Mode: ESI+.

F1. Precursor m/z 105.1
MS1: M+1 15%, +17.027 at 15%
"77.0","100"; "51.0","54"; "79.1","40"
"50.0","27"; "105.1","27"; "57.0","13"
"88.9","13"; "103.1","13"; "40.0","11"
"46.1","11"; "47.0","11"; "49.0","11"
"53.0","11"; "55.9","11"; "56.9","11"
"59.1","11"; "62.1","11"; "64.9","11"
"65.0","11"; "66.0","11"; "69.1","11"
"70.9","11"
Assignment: Best ion formula, uncertain: C5H13S+. tR 0.6 min.

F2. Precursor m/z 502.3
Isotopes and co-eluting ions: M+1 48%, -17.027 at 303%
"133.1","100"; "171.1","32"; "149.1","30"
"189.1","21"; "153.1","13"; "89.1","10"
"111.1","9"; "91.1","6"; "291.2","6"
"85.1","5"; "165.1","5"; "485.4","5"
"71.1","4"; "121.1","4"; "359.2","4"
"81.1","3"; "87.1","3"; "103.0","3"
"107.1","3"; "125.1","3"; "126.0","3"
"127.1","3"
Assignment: Best ion formula, uncertain: C30H48NO3S+. (p = 0.55). tR 0.6 min.

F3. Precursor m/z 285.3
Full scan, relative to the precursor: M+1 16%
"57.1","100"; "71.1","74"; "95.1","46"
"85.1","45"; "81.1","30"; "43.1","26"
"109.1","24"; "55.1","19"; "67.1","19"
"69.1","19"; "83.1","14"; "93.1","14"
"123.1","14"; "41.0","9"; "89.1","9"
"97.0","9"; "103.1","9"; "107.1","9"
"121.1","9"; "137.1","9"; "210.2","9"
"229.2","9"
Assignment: Best ion formula, uncertain: C16H33N2O2+. (p = 0.55). tR 0.7 min.

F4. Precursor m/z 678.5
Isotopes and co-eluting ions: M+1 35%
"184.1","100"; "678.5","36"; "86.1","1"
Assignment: The ion is C37H77NO7P+. Another ion of the same compound would help confirm this. tR 1.9 min.

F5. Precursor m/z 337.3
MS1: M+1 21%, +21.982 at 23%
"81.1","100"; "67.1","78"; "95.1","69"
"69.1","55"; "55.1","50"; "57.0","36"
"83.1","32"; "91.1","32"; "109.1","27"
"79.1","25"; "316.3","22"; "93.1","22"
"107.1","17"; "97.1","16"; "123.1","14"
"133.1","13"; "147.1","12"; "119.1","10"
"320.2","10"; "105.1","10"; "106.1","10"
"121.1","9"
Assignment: Best ion formula, uncertain: C20H37N2O2+. (p = 0.52). tR 0.6 min.

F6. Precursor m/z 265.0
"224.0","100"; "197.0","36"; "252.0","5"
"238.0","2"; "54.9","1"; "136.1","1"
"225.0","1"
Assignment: Likely inorganic or metal-containing ion. (p = 0.80). tR 0.5 min.

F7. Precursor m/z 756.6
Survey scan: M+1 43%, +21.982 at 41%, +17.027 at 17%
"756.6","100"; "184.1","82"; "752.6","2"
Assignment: Best ion formula, uncertain: C43H83NO7P+. A better scan would help confirm this. tR 0.8 min.

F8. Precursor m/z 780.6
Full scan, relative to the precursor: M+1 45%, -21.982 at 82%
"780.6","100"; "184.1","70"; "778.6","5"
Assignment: Best ion formula, uncertain: C45H83NO7P+. A better scan would help confirm this. tR 0.8 min.

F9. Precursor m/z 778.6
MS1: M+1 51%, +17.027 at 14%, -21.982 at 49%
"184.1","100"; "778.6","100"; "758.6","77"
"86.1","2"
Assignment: Best ion formula, uncertain: C43H82NNaO7P+. Another ion of the same compound would help confirm this. tR 0.8 min.

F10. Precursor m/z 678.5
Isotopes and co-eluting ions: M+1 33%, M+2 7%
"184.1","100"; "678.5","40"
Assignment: The ion is C37H77NO7P+. Another ion of the same compound would help confirm this. tR 1.9 min.

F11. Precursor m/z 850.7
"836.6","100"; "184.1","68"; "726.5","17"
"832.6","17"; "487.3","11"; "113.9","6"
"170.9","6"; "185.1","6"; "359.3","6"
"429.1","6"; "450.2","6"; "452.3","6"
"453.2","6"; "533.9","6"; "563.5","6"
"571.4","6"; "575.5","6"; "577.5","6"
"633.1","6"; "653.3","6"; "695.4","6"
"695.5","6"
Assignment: Best ion formula, uncertain: C50H93NO7P+. A better scan would help confirm this. tR 2.0 min.

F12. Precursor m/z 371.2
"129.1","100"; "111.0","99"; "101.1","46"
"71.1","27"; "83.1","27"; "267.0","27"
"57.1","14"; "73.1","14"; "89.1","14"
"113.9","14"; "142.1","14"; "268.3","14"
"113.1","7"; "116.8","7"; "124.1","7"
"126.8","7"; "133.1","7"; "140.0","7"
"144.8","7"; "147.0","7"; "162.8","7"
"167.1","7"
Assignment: Best ion formula, uncertain: C20H35O6+. tR 1.3 min.

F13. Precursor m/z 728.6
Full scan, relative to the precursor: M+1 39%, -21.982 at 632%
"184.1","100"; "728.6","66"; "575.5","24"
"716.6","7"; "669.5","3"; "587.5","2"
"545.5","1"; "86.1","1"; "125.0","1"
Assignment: Best ion formula, uncertain: C41H79NO7P+. This spectrum alone may not be enough to confirm it. tR 1.8 min.

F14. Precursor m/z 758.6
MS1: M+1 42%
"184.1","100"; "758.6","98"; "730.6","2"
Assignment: Best ion formula, uncertain: C43H85NO7P+. tR 1.7 min.

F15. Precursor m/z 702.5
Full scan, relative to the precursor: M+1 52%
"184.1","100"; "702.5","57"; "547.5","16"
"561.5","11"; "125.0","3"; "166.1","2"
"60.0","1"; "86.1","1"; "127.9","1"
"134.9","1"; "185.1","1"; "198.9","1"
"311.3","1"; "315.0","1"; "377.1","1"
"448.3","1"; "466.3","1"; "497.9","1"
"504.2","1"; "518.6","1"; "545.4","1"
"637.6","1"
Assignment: Best ion formula, uncertain: C39H77NO7P+. A better scan would help confirm this. tR 1.2 min.

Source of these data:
Species: Homo sapiens
Acquired on: ABI Sciex 6600 TripleTOF
Material: breast cancer cells
Genotype: YEATS9 knockdown
Strain: MCF-7
This injection: chromatography: Reversed phase; ACQUITY UPLC BEH Amide (100 x 2.1mm,1.7um); sample source: MCF-7 cell
Dataset: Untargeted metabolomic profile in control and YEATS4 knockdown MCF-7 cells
